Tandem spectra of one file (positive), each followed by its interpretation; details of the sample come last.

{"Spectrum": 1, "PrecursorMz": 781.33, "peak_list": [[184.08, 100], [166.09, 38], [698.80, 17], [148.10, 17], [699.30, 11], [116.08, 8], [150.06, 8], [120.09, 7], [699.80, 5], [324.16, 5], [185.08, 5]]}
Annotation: Reads as multiply charged ion. This ion alone may not settle the call. RT 549 s. Energy setting: 20.

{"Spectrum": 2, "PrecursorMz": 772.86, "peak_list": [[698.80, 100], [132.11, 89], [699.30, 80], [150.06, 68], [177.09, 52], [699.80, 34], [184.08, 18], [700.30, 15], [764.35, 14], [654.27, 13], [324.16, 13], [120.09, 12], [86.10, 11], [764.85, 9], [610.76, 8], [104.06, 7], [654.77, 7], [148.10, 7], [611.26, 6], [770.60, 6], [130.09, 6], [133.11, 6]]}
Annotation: Reads as multiply charged ion. This ion alone may not settle the call. The spectrum may be mixed. RT 553 s. Energy setting: 20.

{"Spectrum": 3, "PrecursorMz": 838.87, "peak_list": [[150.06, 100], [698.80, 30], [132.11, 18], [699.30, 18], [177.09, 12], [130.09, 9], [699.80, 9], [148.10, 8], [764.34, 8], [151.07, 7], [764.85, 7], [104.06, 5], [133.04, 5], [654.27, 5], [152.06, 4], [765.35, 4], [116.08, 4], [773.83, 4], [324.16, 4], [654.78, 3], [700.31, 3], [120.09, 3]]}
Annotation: Reads as multiply charged ion. This ion alone may not settle the call. RT 556 s. Energy setting: 20.

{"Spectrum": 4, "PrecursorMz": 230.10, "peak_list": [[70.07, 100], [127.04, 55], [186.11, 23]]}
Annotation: Tentative composition C7H20NO5S+. This ion alone may not settle the call. RT 586 s. Energy setting: 20.

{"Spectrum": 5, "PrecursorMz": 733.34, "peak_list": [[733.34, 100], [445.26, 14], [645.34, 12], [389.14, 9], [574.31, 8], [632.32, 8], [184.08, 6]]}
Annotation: Reads as multiply charged ion. This ion alone may not settle the call. RT 588 s. Energy setting: 20.

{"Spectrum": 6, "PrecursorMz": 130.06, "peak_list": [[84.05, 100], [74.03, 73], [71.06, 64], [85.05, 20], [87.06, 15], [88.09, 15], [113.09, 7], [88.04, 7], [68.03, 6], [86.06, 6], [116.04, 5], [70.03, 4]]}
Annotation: Tentative composition C4H8N3O2+. This spectrum alone may not be enough to confirm it. RT 638 s. Energy setting: 20.

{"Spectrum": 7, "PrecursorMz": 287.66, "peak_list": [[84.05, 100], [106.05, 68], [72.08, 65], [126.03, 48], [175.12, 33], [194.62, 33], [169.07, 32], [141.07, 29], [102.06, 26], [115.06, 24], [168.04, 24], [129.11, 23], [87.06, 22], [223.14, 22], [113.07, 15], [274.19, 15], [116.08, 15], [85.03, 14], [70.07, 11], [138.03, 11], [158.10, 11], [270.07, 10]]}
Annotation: Reads as multiply charged ion. This ion alone may not settle the call. RT 641 s. Energy setting: 20.

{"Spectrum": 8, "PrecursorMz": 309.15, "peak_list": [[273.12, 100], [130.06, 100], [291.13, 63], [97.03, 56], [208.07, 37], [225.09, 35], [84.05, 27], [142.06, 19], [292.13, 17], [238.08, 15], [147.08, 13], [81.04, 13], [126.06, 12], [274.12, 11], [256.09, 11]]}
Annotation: Tentative composition C12H25N2O5S+. This spectrum alone may not be enough to confirm it. RT 664 s. Energy setting: 20.

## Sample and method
Sample origin: Homo sapiens
MS platform: Bruker Impact II QqTOF
Preparation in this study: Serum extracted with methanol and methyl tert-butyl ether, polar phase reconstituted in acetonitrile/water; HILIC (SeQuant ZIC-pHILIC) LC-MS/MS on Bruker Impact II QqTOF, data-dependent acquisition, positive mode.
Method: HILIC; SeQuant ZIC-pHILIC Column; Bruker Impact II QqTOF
Clinical group: compensated NAFLD-related cirrhosis
Material: serum
Sample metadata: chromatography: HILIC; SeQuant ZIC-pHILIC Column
Title: Cirrhosis-related metabolomics study
Accession: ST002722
